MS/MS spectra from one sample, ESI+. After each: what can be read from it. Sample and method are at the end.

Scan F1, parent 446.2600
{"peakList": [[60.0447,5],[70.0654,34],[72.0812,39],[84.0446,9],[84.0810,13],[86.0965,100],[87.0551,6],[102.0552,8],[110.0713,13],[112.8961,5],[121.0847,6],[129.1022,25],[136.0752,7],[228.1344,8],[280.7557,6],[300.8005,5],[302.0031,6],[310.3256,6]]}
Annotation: Likely formula C19H35N5O7 ([M+H]+, ion C19H36N5O7+). A better scan would help confirm this. (p = 0.92). RT 2.1 min.
Peak assignments: 60.0447: C2H6NO+; 70.0654: C4H8N+; 72.0812: C4H10N+; 84.0446: C4H6NO+; 84.0810: C5H10N+; 86.0965: C5H12N+; 87.0551: C3H7N2O+; 102.0552: C4H8NO2+; 110.0713: C5H8N3+; 129.1022: C6H13N2O+; 136.0752: C8H10NO+; 228.1344: C10H18N3O3+

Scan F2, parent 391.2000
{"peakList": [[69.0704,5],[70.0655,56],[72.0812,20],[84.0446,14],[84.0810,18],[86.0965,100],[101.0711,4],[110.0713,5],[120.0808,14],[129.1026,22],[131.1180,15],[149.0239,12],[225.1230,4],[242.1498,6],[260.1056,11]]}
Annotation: Likely formula C16H30N4O5S ([M+H]+, ion C16H31N4O5S+). (p = 0.92). RT 2.1 min.
Ranked candidates for C16H30N4O5S [M+H]+: 18% Ile-Gln-Met, CCC(C)C(N)C(=O)NC(CCC(N)=O)C(=O)NC(CCSC)C(=O)O; 5% Leu-Gln-Met, CSCCC(NC(=O)C(CCC(N)=O)NC(=O)C(N)CC(C)C)C(=O)O; 77% none of these
Peak assignments: 69.0704: C5H9+; 70.0655: C4H8N+; 72.0812: C4H10N+; 84.0446: C4H6NO+; 84.0810: C5H10N+; 86.0965: C5H12N+; 101.0711: C4H9N2O+; 110.0713: C5H8N3+; 120.0808: C8H10N+; 129.1026: C6H13N2O+; 131.1180: C6H15N2O+; 149.0239: C8H5O3+; 225.1230: C11H17N2O3+; 242.1498: C11H20N3O3+; 260.1056: C10H18N3O3S+

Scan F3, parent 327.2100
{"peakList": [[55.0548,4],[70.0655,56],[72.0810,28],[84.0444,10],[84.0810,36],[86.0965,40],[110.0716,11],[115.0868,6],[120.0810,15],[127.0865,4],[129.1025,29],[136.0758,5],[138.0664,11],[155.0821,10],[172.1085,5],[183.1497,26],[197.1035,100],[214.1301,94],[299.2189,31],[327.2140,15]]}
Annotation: Tentative composition C16H28N3O4+. What was isolated is the M+1 isotope of that ion. (p = 0.53). RT 2.1 min.

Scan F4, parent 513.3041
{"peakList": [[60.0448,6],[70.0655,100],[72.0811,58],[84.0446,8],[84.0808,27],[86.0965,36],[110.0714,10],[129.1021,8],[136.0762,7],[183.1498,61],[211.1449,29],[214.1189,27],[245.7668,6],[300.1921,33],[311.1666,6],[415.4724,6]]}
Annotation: Likely formula C23H40N6O7 ([M+H]+, ion C23H41N6O7+). (p = 0.77). RT 2.2 min.
Peak assignments: 60.0448: C2H6NO+; 70.0655: C4H8N+; 72.0811: C4H10N+; 84.0446: C4H6NO+; 84.0808: C5H10N+; 86.0965: C5H12N+; 110.0714: C5H8N3+; 129.1021: C6H13N2O+; 136.0762: C8H10NO+; 183.1498: C10H19N2O+; 211.1449: C11H19N2O2+; 214.1189: C9H16N3O3+; 300.1921: C14H26N3O4+; 311.1666: C9H23N6O6+

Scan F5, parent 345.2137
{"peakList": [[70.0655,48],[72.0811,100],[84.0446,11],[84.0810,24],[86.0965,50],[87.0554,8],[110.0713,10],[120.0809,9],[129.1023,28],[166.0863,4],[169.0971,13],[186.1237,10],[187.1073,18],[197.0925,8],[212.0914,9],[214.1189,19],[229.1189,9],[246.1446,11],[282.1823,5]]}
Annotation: Likely formula C15H28N4O5 ([M+H]+, ion C15H29N4O5+). (p = 0.97). RT 2.2 min.
Ranked candidates for C15H28N4O5 [M+H]+: 15% Val-Asn-Ile, CCC(C)C(NC(=O)C(CC(N)=O)NC(=O)C(N)C(C)C)C(=O)O; 85% none of these
Peak assignments: 70.0655: C4H8N+; 72.0811: C4H10N+; 84.0446: C4H6NO+; 84.0810: C5H10N+; 86.0965: C5H12N+; 87.0554: C3H7N2O+; 110.0713: C5H8N3+; 120.0809: C8H10N+; 129.1023: C6H13N2O+; 166.0863: C9H12NO2+; 169.0971: C8H13N2O2+; 186.1237: C8H16N3O2+; 187.1073: C8H15N2O3+; 197.0925: C9H13N2O3+; 212.0914: C10H14NO4+; 214.1189: C9H16N3O3+; 229.1189: C10H17N2O4+; 246.1446: C10H20N3O4+ (loss of C5H9NO); 282.1823: C14H24N3O3+ (loss of CH5NO2)

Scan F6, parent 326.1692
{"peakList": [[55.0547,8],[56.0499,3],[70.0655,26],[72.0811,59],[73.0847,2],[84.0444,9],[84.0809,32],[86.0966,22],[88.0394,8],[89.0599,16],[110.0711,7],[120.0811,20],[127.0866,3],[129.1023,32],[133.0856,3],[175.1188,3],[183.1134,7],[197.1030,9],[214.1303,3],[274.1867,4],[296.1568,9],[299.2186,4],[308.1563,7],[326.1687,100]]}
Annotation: Likely formula C13H25N3O5 ([M+Na]+, ion C13H25N3NaO5+). Another ion of the same compound would help confirm this. (p = 0.78). RT 2.2 min.
Peak assignments: 55.0547: C4H7+; 56.0499: C3H6N+; 70.0655: C4H8N+; 72.0811: C4H10N+; 84.0444: C4H6NO+; 84.0809: C5H10N+; 86.0966: C5H12N+; 88.0394: C3H6NO2+; 89.0599: C4H9O2+; 110.0711: C5H8N3+; 120.0811: C8H10N+; 127.0866: C6H11N2O+; 129.1023: C6H13N2O+; 133.0856: C6H13O3+; 183.1134: C9H15N2O2+; 326.1687: C13H25N3NaO5+ precursor

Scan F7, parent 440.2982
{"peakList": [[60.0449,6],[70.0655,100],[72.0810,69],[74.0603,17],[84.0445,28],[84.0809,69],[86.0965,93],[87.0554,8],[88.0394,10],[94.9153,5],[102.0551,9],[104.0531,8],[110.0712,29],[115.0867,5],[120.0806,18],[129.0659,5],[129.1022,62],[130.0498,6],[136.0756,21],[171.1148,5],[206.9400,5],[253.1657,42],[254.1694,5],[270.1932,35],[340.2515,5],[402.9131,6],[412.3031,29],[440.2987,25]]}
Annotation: Tentative composition C20H38N7O4+. Another ion of the same compound would help confirm this. (p = 0.83). RT 2.2 min.
Peak assignments: 60.0449: C2H6NO+; 70.0655: C4H8N+; 72.0810: C4H10N+; 74.0603: C3H8NO+; 84.0445: C4H6NO+; 84.0809: C5H10N+; 86.0965: C5H12N+; 87.0554: C3H7N2O+; 88.0394: C3H6NO2+; 102.0551: C4H8NO2+; 110.0712: C5H8N3+; 115.0867: C5H11N2O+; 120.0806: C8H10N+; 129.0659: C5H9N2O2+; 129.1022: C6H13N2O+; 130.0498: C5H8NO3+; 136.0756: C8H10NO+; 253.1657: C12H21N4O2+; 270.1932: C12H24N5O2+; 412.3031: C19H38N7O3+ (loss of CO); 440.2987: C20H38N7O4+ precursor

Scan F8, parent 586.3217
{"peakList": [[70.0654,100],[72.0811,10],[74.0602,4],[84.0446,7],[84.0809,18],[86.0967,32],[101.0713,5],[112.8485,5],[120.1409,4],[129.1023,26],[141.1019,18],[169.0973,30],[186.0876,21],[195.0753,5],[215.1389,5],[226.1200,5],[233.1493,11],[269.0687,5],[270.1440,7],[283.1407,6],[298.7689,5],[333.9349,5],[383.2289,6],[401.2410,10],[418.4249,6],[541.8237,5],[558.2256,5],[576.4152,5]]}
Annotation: Tentative composition C25H44N7O9+. A better scan would help confirm this. (p = 0.52). RT 2.2 min.
Peak assignments: 70.0654: C4H8N+; 72.0811: C4H10N+; 74.0602: C3H8NO+; 84.0446: C4H6NO+; 84.0809: C5H10N+; 86.0967: C5H12N+; 101.0713: C4H9N2O+; 129.1023: C6H13N2O+; 141.1019: C7H13N2O+; 169.0973: C8H13N2O2+; 186.0876: C7H12N3O3+; 215.1389: C10H19N2O3+; 233.1493: C10H21N2O4+; 283.1407: C12H19N4O4+

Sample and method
Sample origin: Mus musculus
MS platform: Q Exactive
Study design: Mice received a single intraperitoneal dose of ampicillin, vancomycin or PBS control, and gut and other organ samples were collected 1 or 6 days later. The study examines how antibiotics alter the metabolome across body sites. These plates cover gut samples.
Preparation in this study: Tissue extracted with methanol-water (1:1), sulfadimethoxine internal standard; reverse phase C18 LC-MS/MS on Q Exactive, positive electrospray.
Sample metadata: extract: methanol-water (1:1); material: stomach; method: reverse phase C18, positive ESI, Q Exactive
Study: ABX 3D Mouse Plates 1-16
Accession: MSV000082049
